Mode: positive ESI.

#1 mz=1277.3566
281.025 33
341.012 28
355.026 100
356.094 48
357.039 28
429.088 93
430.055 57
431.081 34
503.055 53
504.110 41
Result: Reads as siloxane background ion. A better scan would help confirm this. Eluted at 1577 s.

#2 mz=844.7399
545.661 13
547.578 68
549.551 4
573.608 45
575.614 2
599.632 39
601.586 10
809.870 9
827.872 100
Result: Ion formula probably C53H98NO6+. Eluted at 1603 s.

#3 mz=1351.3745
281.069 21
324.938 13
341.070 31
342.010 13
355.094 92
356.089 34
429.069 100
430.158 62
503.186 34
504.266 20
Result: Reads as siloxane background ion. A better scan would help confirm this. Eluted at 1591 s.

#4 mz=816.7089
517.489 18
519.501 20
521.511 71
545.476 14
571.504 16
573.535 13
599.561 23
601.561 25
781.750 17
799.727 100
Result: Peaks explained: 599.561 C37H75O5+, 521.511 C38H65+. Ion formula probably C51H94NO6+. Eluted at 1579 s.

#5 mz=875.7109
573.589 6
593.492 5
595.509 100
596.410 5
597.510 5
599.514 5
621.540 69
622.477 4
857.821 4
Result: Ion formula probably C55H96NaO6+. Eluted at 1607 s.

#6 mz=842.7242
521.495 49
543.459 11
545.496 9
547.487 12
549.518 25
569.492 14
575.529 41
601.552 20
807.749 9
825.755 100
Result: Fragment formulas: 569.492 C38H65O3+, 545.496 C36H65O3+, 521.495 C34H65O3+. Ion formula probably C53H96NO6+. Much of the strong signal is not assigned to this ion. Eluted at 1593 s.

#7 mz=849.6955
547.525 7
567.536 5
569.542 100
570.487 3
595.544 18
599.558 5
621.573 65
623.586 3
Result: The ion is C53H94NaO6+. A better scan would help confirm this. Eluted at 1605 s.

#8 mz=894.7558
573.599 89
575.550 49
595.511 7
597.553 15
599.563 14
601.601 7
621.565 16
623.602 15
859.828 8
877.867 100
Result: Fragment formulas: 599.563 C37H75O5+, 573.599 C40H77O+. Ion formula probably C57H100NO6+. Eluted at 1603 s.

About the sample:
Source: Homo sapiens
Instrument: LTQ Velos ETD
Run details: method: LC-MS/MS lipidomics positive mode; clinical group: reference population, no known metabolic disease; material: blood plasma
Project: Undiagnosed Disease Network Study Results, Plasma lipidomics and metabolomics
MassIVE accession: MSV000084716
